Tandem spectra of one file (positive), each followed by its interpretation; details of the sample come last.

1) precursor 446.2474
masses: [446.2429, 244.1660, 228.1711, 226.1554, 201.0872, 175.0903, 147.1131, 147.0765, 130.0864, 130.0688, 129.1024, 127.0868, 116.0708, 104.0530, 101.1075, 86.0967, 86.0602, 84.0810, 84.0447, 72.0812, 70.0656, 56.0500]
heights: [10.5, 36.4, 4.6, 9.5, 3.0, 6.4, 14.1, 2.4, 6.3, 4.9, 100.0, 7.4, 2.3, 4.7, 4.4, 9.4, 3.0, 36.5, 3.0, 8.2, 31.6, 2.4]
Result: Ranked ion formulas (unconfirmed): C24H36N3O3S+ (score 0.53, explains 97%). Top candidate: [M+H]+ of C24H35N3O3S. If C24H36N3O3S+: main product ions: 244.1660 C11H22N3O3+, 228.1711 C11H22N3O2+, 226.1554 C11H20N3O2+, 175.0903 C7H15N2OS+, 147.1131 C6H15N2O2+, 130.0864 C6H12NO2+, 130.0688 C6H12NS+, 129.1024 C6H13N2O+, 127.0868 C6H11N2O+, 104.0530 C4H10NS+, 101.1075 C5H13N2+, 86.0967 C5H12N+, 84.0810 C5H10N+, 72.0812 C4H10N+, 70.0656 C4H8N+. RT = 39 s

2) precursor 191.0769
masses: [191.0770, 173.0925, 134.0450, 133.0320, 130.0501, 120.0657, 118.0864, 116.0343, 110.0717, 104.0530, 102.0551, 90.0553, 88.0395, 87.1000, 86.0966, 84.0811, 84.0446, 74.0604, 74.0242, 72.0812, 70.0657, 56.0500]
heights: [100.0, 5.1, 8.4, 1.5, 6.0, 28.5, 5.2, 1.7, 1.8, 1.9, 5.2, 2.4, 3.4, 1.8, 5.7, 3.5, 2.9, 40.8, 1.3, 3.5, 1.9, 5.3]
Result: By mass alone: 120.0657 C4H10NO3+, 90.0553 C3H8NO2+, 88.0395 C3H6NO2+. Ranked ion formulas (unconfirmed): C5H11N4O4+ (score 0.14, explains 76%). RT = 38 s

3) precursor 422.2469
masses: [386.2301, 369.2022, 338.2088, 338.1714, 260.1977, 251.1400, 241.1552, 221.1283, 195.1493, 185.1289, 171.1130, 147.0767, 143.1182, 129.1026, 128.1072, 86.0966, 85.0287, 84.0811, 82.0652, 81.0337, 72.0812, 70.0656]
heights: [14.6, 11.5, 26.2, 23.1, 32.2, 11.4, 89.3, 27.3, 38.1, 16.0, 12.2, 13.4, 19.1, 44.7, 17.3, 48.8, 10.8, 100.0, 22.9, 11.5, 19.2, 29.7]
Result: By mass alone: 147.0767 C5H11N2O3+, 143.1182 C7H15N2O+, 129.1026 C6H13N2O+, 128.1072 C7H14NO+, 86.0966 C5H12N+, 85.0287 C4H5O2+, 84.0811 C5H10N+, 82.0652 C5H8N+, 81.0337 C5H5O+, 72.0812 C4H10N+, 70.0656 C4H8N+. Possible markers: 86.0966 (leucine or isoleucine immonium), 84.0811 (lysine or pipecolate immonium), 70.0656 (proline immonium). RT = 60 s

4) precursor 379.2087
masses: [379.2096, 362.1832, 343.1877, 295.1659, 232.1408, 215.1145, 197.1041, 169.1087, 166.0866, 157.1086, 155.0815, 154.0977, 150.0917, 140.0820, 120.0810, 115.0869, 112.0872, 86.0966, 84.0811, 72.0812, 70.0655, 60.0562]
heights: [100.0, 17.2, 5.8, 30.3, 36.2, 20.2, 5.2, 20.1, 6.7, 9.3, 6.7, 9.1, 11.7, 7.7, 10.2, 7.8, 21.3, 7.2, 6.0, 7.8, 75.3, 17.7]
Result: [M+H]+ of C17H26N6O4; probably Arg-Gly-Phe, NC(N)=NCCCC(N)C(=O)NCC(=O)NC(Cc1ccccc1)C(=O)O or a near isomer. Estimated probability 0.72. RT = 57 s.
Possible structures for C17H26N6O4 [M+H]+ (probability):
Arg-Gly-Phe, NC(N)=NCCCC(N)C(=O)NCC(=O)NC(Cc1ccccc1)C(=O)O 0.72
something else 0.28
Fragment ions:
70.0655 = C4H8N+
72.0812 = C4H10N+
84.0811 = C5H10N+
86.0966 = C5H12N+
112.0872 = C5H10N3+
115.0869 = C5H11N2O+
120.0810 = C8H10N+
140.0820 = C6H10N3O+
150.0917 = C9H12NO+
154.0977 = C7H12N3O+
155.0815 = C7H11N2O2+
157.1086 = C6H13N4O+
166.0866 = C9H12NO2+
169.1087 = C7H13N4O+
197.1041 = C8H13N4O2+ (C9H14N2O2 lost)
215.1145 = C8H15N4O3+ (C9H12N2O lost)
232.1408 = C8H18N5O3+ (C9H9NO lost)
343.1877 = C17H23N6O2+ (2 H2O lost)
362.1832 = C17H24N5O4+ (NH3 lost)
379.2096 = C17H27N6O4+ precursor

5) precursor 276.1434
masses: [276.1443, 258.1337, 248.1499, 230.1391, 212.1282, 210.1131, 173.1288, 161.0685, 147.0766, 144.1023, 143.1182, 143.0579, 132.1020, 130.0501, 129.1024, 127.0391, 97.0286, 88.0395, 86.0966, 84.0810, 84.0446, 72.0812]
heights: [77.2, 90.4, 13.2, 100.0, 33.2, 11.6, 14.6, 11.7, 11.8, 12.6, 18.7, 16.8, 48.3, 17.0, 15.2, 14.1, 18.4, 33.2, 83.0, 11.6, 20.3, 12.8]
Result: Likely formula C11H19N5O2 ([M+Na]+, ion C11H19N5NaO2+). Another ion of the same compound would help confirm this. Estimated probability 0.84. RT = 43 s.
Fragment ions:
72.0812 = C4H10N+
84.0446 = C4H6NO+ (C7H13N4NaO lost)
84.0810 = C5H10N+ (C6H9N4NaO2 lost)
86.0966 = C5H12N+ (C6H7N4NaO2 lost)
88.0395 = C3H6NO2+ (C8H13N4Na lost)
97.0286 = C5H5O2+ (C6H14N5Na lost)
127.0391 = C7H6NNa+•
129.1024 = C6H13N2O+ (C5H6N3NaO lost)
130.0501 = C6H7N2Na+•
132.1020 = C6H14NO2+ (C5H5N4Na lost)
143.0579 = C7H8N2Na+ (C4H11N3O2 lost)
143.1182 = C7H15N2O+ (C4H4N3NaO lost)
144.1023 = C7H14NO2+ (C4H5N4Na lost)
161.0685 = C7H10N2NaO+ (C4H9N3O lost)
173.1288 = C8H17N2O2+ (C3H2N3Na lost)
258.1337 = C11H17N5NaO+ (H2O lost)
276.1443 = C11H19N5NaO2+ precursor

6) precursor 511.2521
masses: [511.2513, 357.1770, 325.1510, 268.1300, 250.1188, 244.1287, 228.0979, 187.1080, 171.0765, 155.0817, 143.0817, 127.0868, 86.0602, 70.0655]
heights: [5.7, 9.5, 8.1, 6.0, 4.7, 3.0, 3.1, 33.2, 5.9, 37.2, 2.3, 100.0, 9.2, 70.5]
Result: [M+H]+ of C22H34N6O8; a weak lead is CC(NC(=O)C1CCCN1C(=O)CNC(=O)C1CC(O)CN1C(=O)C1CCCN1C(=O)CN)C(=O)O or something close to it. Estimated probability 0.65. RT = 56 s.
Possible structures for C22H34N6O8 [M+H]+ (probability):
CC(NC(=O)C1CCCN1C(=O)CNC(=O)C1CC(O)CN1C(=O)C1CCCN1C(=O)CN)C(=O)O 0.65
something else 0.35
Fragment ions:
70.0655 = C4H8N+
86.0602 = C4H8NO+
127.0868 = C6H11N2O+
155.0817 = C7H11N2O2+
171.0765 = C7H11N2O3+
187.1080 = C8H15N2O3+
250.1188 = C12H16N3O3+
268.1300 = C12H18N3O4+
325.1510 = C14H21N4O5+ (C8H14N2O3 lost)
357.1770 = C15H25N4O6+ (C7H10N2O2 lost)
511.2513 = C22H35N6O8+ precursor

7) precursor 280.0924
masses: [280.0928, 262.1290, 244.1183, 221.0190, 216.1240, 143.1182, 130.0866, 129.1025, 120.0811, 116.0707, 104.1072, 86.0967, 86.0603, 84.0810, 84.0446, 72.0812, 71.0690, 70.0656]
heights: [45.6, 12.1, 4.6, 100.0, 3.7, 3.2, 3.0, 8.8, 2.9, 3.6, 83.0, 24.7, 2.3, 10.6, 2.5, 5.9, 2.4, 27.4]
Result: Tentatively Glycero-3-phosphocholine, C[N+](C)(C)CCOP(=O)([O-])OCC(O)CO (C8H20NO6P, [M+Na]+). Class: Glycerophospholipids. Estimated probability 0.68. RT = 38 s.
Possible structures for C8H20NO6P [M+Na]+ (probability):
Glycero-3-phosphocholine, C[N+](C)(C)CCOP(=O)([O-])OCC(O)CO 0.68
beta-glycerylphosphocholine, C[N+](C)(C)CCOP(=O)([O-])OC(CO)CO 0.08
something else 0.24
Fragment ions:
70.0656 = C4H8N+
72.0812 = C4H10N+
84.0810 = C5H10N+ (C3H10NaO6P lost)
86.0967 = C5H12N+ (C3H8NaO6P lost)
104.1072 = C5H14NO+ (C3H6NaO5P lost)
221.0190 = C5H11NaO6P+ (C3H9N lost)
280.0928 = C8H20NNaO6P+ precursor

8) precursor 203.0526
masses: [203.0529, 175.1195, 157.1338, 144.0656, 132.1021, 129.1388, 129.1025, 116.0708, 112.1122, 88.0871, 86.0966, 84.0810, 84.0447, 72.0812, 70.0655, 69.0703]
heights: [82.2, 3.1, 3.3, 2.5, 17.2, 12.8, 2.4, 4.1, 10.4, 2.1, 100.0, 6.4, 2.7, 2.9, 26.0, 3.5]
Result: Not annotated. RT = 38 s

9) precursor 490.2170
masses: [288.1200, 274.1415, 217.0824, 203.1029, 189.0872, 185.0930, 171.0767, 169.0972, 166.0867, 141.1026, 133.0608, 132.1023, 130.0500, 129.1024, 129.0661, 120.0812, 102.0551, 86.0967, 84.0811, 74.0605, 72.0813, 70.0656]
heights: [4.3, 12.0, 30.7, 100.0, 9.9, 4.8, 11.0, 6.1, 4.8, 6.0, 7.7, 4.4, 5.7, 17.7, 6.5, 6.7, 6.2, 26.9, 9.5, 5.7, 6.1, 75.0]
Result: Likely formula C19H31N5O10 ([M+H]+, ion C19H32N5O10+). This scan alone may not settle the call. Estimated probability 0.71. RT = 52 s.
Fragment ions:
70.0656 = C4H8N+
72.0813 = C4H10N+
74.0605 = C3H8NO+
84.0811 = C5H10N+
86.0967 = C5H12N+
102.0551 = C4H8NO2+
120.0812 = C8H10N+
129.0661 = C5H9N2O2+
129.1024 = C6H13N2O+
130.0500 = C5H8NO3+
132.1023 = C6H14NO2+
133.0608 = C4H9N2O3+
141.1026 = C7H13N2O+
166.0867 = C9H12NO2+
169.0972 = C8H13N2O2+
171.0767 = C7H11N2O3+
185.0930 = C8H13N2O3+
189.0872 = C7H13N2O4+
203.1029 = C8H15N2O4+
217.0824 = C8H13N2O5+
288.1200 = C11H18N3O6+

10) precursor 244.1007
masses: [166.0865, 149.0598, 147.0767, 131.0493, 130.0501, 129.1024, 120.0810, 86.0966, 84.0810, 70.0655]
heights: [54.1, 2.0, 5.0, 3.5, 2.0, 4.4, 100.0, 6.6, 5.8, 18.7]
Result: Ranked ion formulas (unconfirmed): C11H18NO3S+ (score 0.90, explains 82%). Top candidate: [M+H]+ of C11H17NO3S. If C11H18NO3S+: fragments: 166.0865 C9H12NO2+, 120.0810 C8H10N+, 86.0966 C5H12N+, 84.0810 C5H10N+, 70.0655 C4H8N+. RT = 54 s

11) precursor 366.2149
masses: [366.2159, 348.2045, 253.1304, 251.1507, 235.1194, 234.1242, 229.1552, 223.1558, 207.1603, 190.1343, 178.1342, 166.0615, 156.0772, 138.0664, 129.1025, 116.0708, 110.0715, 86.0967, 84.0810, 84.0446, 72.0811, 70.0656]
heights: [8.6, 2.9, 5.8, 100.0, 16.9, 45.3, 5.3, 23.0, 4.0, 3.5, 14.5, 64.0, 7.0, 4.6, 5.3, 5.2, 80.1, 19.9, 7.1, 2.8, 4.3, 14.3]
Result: [M+H]+ of C17H27N5O4; a weak lead is CC(C)CC(N)C(=O)NC(Cc1cnc[nH]1)C(=O)N1CCCC1C(=O)O or something close to it. Estimated probability 0.53. RT = 40 s.
Possible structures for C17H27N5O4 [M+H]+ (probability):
CC(C)CC(N)C(=O)NC(Cc1cnc[nH]1)C(=O)N1CCCC1C(=O)O 0.39
CCC(C)C(N)C(=O)NC(Cc1cnc[nH]1)C(=O)N1CCCC1C(=O)O 0.17
something else 0.44
Fragment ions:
70.0656 = C4H8N+
72.0811 = C4H10N+
84.0810 = C5H10N+
86.0967 = C5H12N+
110.0715 = C5H8N3+
116.0708 = C5H10NO2+
129.1025 = C6H13N2O+
138.0664 = C6H8N3O+
156.0772 = C6H10N3O2+
166.0615 = C7H8N3O2+
178.1342 = C10H16N3+ (C7H12N2O4 lost)
223.1558 = C11H19N4O+ (C6H9NO3 lost)
229.1552 = C11H21N2O3+ (C6H7N3O lost)
234.1242 = C12H16N3O2+ (C5H12N2O2 lost)
235.1194 = C11H15N4O2+ (C6H13NO2 lost)
251.1507 = C12H19N4O2+ (C5H9NO2 lost)
253.1304 = C11H17N4O3+ (C6H11NO lost)
366.2159 = C17H28N5O4+ precursor

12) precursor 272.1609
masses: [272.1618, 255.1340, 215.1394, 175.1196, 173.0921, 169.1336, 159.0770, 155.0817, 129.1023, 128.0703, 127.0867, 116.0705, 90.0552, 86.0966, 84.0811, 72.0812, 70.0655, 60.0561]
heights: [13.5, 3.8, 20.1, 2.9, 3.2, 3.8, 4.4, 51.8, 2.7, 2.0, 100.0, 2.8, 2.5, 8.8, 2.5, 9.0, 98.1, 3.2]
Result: [M+H]+ of C12H21N3O4; a weak lead is Gly-Pro-Val, CC(C)C(NC(=O)C1CCCN1C(=O)CN)C(=O)O or something close to it. Class: Polypeptides. Estimated probability 0.68. RT = 57 s.
Possible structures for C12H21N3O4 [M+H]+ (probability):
Gly-Pro-Val, CC(C)C(NC(=O)C1CCCN1C(=O)CN)C(=O)O 0.68
something else 0.32
Fragment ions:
70.0655 = C4H8N+
72.0812 = C4H10N+
86.0966 = C5H12N+ (C7H10N2O4 lost)
127.0867 = C6H11N2O+ (C6H11NO3 lost)
155.0817 = C7H11N2O2+ (C5H11NO2 lost)
159.0770 = C6H11N2O3+ (C6H11NO lost)
215.1394 = C10H19N2O3+ (C2H3NO lost)
272.1618 = C12H22N3O4+ precursor

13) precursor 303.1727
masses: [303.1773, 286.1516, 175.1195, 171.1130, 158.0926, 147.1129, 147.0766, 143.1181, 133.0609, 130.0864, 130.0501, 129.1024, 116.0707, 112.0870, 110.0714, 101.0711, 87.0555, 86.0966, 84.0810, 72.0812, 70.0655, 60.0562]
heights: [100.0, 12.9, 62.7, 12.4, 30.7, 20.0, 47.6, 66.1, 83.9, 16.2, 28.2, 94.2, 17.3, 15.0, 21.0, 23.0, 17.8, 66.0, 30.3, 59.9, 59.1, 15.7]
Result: By mass alone: 171.1130 C8H15N2O2+, 147.1129 C6H15N2O2+, 147.0766 C5H11N2O3+, 143.1181 C7H15N2O+, 130.0864 C6H12NO2+, 130.0501 C5H8NO3+, 129.1024 C6H13N2O+, 116.0707 C5H10NO2+, 101.0711 C4H9N2O+, 87.0555 C3H7N2O+, 86.0966 C5H12N+, 84.0810 C5H10N+, 72.0812 C4H10N+, 70.0655 C4H8N+. Possible markers: 86.0966 (leucine or isoleucine immonium), 84.0810 (lysine or pipecolate immonium), 70.0655 (proline immonium). RT = 39 s

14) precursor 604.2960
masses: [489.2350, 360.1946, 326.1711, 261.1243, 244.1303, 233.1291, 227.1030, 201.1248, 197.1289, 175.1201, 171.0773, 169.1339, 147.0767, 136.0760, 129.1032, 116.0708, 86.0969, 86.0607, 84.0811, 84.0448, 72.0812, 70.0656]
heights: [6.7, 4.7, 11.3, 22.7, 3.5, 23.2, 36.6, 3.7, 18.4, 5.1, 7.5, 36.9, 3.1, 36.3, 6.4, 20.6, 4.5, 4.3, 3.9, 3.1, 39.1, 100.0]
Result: [M+H]+ of C29H41N5O9; probably beta-casochemotide-1, CC(C)C(NC(=O)C1CCCN1C(=O)C(N)Cc1ccc(O)cc1)C(=O)NC(CCC(=O)O)C(=O)N1CCCC1C(=O)O or a near isomer. Estimated probability 0.76. RT = 40 s.
Possible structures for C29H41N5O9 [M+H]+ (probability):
beta-casochemotide-1, CC(C)C(NC(=O)C1CCCN1C(=O)C(N)Cc1ccc(O)cc1)C(=O)NC(CCC(=O)O)C(=O)N1CCCC1C(=O)O 0.76
something else 0.24
Fragment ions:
70.0656 = C4H8N+
72.0812 = C4H10N+
86.0607 = C4H8NO+
86.0969 = C5H12N+
116.0708 = C5H10NO2+
129.1032 = C6H13N2O+
136.0760 = C8H10NO+
169.1339 = C9H17N2O+
171.0773 = C7H11N2O3+
175.1201 = C6H15N4O2+
197.1289 = C10H17N2O2+
227.1030 = C10H15N2O4+
233.1291 = C13H17N2O2+
261.1243 = C14H17N2O3+
326.1711 = C15H24N3O5+
489.2350 = C24H33N4O7+ (C5H9NO2 lost)

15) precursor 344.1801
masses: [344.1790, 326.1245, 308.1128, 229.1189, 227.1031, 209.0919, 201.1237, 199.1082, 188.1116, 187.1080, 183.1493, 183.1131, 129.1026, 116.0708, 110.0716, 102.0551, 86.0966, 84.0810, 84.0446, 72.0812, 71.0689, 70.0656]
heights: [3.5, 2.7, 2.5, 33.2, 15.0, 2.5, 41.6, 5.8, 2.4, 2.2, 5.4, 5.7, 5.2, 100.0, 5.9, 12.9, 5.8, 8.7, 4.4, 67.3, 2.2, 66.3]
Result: Likely formula C15H25N3O6 ([M+H]+, ion C15H26N3O6+). Class: Carboxylic acids and derivatives. Estimated probability 0.90. RT = 57 s.
Fragment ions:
70.0656 = C4H8N+
72.0812 = C4H10N+
84.0446 = C4H6NO+
84.0810 = C5H10N+
86.0966 = C5H12N+
102.0551 = C4H8NO2+
110.0716 = C5H8N3+
116.0708 = C5H10NO2+
129.1026 = C6H13N2O+
183.1131 = C9H15N2O2+ (C6H11NO4 lost)
183.1493 = C10H19N2O+ (C5H7NO5 lost)
199.1082 = C9H15N2O3+ (C6H11NO3 lost)
201.1237 = C9H17N2O3+ (C6H9NO3 lost)
227.1031 = C10H15N2O4+ (C5H11NO2 lost)
229.1189 = C10H17N2O4+ (C5H9NO2 lost)
344.1790 = C15H26N3O6+ precursor

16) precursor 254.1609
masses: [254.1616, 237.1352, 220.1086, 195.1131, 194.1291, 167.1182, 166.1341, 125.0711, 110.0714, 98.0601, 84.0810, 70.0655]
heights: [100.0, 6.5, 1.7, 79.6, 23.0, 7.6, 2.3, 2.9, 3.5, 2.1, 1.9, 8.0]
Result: [M+H]+ of C11H19N5O2; a weak lead is Verpacamide A, NC(N)=NCCCC1NC(=O)C2CCCN2C1=O or something close to it. Estimated probability 0.60. RT = 52 s.
Possible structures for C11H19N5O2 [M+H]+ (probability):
Verpacamide A, NC(N)=NCCCC1NC(=O)C2CCCN2C1=O 0.60
something else 0.40
Fragment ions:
70.0655 = C4H8N+ (C7H12N4O2 lost)
110.0714 = C5H8N3+ (C6H12N2O2 lost)
167.1182 = C9H15N2O+ (C2H5N3O lost)
194.1291 = C10H16N3O+ (CH4N2O lost)
195.1131 = C10H15N2O2+ (CH5N3 lost)
237.1352 = C11H17N4O2+ (NH3 lost)
254.1616 = C11H20N5O2+ precursor

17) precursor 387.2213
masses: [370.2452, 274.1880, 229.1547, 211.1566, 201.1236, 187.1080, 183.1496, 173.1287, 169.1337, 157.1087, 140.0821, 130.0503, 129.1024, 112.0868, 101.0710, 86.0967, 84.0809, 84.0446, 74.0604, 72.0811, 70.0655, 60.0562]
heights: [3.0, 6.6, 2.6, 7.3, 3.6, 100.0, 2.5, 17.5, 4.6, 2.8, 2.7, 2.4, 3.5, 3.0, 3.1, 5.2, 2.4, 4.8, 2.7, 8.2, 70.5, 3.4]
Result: By mass alone: 173.1287 C8H17N2O2+, 86.0967 C5H12N+, 72.0811 C4H10N+, 70.0655 C4H8N+. Possible markers: 70.0655 (proline immonium). RT = 58 s

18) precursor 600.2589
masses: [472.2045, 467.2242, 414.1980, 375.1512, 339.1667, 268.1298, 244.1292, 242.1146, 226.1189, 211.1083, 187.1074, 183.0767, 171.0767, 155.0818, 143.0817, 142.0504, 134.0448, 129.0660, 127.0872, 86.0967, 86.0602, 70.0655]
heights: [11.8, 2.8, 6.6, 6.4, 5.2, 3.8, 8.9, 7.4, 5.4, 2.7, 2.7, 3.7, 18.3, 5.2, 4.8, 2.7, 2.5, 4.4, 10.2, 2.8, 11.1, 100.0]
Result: By mass alone: 171.0767 C7H11N2O3+, 155.0818 C7H11N2O2+, 127.0872 C6H11N2O+, 86.0602 C4H8NO+, 70.0655 C4H8N+. Possible markers: 70.0655 (proline immonium). RT = 55 s

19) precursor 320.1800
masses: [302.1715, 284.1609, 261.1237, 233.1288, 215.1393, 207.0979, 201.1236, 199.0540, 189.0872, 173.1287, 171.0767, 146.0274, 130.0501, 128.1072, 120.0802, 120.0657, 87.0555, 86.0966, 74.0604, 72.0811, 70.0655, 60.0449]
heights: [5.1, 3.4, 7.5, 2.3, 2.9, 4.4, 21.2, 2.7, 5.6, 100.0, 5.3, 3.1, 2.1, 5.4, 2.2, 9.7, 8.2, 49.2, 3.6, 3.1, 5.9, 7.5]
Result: Likely formula C13H25N3O6 ([M+H]+, ion C13H26N3O6+). Estimated probability 0.97. RT = 56 s.
Possible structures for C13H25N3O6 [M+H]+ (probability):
Ser-Ile-Thr, CCC(C)C(NC(=O)C(N)CO)C(=O)NC(C(=O)O)C(C)O 0.30
Ser-Leu-Thr, CC(C)CC(NC(=O)C(N)CO)C(=O)NC(C(=O)O)C(C)O 0.07
something else 0.63
Fragment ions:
60.0449 = C2H6NO+
70.0655 = C4H8N+
86.0966 = C5H12N+
87.0555 = C3H7N2O+
120.0657 = C4H10NO3+
128.1072 = C7H14NO+ (C6H12N2O5 lost)
171.0767 = C7H11N2O3+ (C6H15NO3 lost)
173.1287 = C8H17N2O2+ (C5H9NO4 lost)
189.0872 = C7H13N2O4+ (C6H13NO2 lost)
201.1236 = C9H17N2O3+ (C4H9NO3 lost)
207.0979 = C7H15N2O5+ (C6H11NO lost)
302.1715 = C13H24N3O5+ (H2O lost)

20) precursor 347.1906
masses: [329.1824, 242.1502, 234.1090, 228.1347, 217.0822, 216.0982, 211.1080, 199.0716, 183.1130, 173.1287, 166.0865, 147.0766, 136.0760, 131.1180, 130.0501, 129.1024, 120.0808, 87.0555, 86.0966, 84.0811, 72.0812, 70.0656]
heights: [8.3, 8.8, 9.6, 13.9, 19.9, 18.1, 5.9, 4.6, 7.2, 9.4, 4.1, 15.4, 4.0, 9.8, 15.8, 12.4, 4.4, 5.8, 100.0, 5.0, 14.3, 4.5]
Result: By mass alone: 173.1287 C8H17N2O2+, 147.0766 C5H11N2O3+, 131.1180 C6H15N2O+, 130.0501 C5H8NO3+, 129.1024 C6H13N2O+, 87.0555 C3H7N2O+, 86.0966 C5H12N+, 84.0811 C5H10N+, 72.0812 C4H10N+. Possible markers: 86.0966 (leucine or isoleucine immonium). RT = 53 s

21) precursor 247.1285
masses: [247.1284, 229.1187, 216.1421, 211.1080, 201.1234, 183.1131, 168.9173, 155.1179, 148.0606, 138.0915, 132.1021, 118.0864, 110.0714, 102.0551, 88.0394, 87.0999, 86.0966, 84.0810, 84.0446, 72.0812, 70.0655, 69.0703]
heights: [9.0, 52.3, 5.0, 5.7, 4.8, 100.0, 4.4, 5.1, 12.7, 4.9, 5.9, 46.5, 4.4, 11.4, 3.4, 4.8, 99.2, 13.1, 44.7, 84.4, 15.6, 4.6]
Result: [M+H]+ of C10H18N2O5; a weak lead is H-glu-val-oh, CC(C)C(NC(=O)C(N)CCC(=O)O)C(=O)O or something close to it. Class: Carboxylic acids and derivatives. Estimated probability 0.63. RT = 49 s.
Possible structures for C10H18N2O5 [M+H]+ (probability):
H-glu-val-oh, CC(C)C(NC(=O)C(N)CCC(=O)O)C(=O)O 0.63
gamma-glutamylvaline, CC(C)C(NC(=O)CCC(N)C(=O)O)C(=O)O 0.04
something else 0.33
Fragment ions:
69.0703 = C5H9+ (C5H10N2O5 lost)
70.0655 = C4H8N+ (C6H11NO5 lost)
72.0812 = C4H10N+ (C6H9NO5 lost)
84.0446 = C4H6NO+ (C6H13NO4 lost)
84.0810 = C5H10N+ (C5H9NO5 lost)
86.0966 = C5H12N+ (C5H7NO5 lost)
102.0551 = C4H8NO2+ (C6H11NO3 lost)
118.0864 = C5H12NO2+ (C5H7NO3 lost)
132.1021 = C6H14NO2+ (C4H5NO3 lost)
138.0915 = C8H12NO+ (C2H7NO4 lost)
148.0606 = C5H10NO4+ (C5H9NO lost)
155.1179 = C8H15N2O+ (C2H4O4 lost)
183.1131 = C9H15N2O2+ (CH2O2 + H2O lost)
201.1234 = C9H17N2O3+ (CH2O2 lost)
211.1080 = C10H15N2O3+ (2 H2O lost)
229.1187 = C10H17N2O4+ (H2O lost)
247.1284 = C10H19N2O5+ precursor

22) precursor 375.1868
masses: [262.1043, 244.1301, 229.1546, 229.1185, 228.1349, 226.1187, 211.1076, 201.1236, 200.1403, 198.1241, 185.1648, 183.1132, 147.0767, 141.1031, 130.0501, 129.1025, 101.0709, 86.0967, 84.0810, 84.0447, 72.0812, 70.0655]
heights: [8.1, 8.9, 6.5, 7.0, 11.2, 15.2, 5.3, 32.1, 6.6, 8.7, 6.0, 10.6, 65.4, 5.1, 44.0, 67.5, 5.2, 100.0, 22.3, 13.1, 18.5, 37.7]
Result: [M+H]+ of C15H26N4O7; a weak lead is Ile-Asp-Gln, CCC(C)C(N)C(=O)NC(CC(=O)O)C(=O)NC(CCC(N)=O)C(=O)O or something close to it. Estimated probability 0.51. RT = 55 s.
Fragment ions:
70.0655 = C4H8N+
72.0812 = C4H10N+
84.0447 = C4H6NO+
84.0810 = C5H10N+
86.0967 = C5H12N+
101.0709 = C4H9N2O+
129.1025 = C6H13N2O+
130.0501 = C5H8NO3+
141.1031 = C7H13N2O+
147.0767 = C5H11N2O3+
183.1132 = C9H15N2O2+ (C6H12N2O5 lost)
185.1648 = C10H21N2O+ (C5H6N2O6 lost)
198.1241 = C9H16N3O2+ (C6H11NO5 lost)
200.1403 = C9H18N3O2+ (C6H9NO5 lost)
201.1236 = C9H17N2O3+ (C6H10N2O4 lost)
211.1076 = C10H15N2O3+ (C5H12N2O4 lost)
226.1187 = C10H16N3O3+ (C5H11NO4 lost)
228.1349 = C10H18N3O3+ (C5H9NO4 lost)
229.1185 = C10H17N2O4+ (C5H10N2O3 lost)
229.1546 = C11H21N2O3+ (C4H6N2O4 lost)
244.1301 = C10H18N3O4+ (C5H9NO3 lost)
262.1043 = C9H16N3O6+ (C6H11NO lost)

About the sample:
Acquired on: Q Exactive
Preparation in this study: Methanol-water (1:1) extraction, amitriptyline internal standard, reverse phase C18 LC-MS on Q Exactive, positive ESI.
Extract: methanol-water (1:1)
Method: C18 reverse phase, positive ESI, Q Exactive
Treatment: none (BHI only)
Time: 24 h
Medium: diluted BHI
Setting: anaerobic
Run type: medium control
Project: Bacteroides thetaiotaomicron
Repository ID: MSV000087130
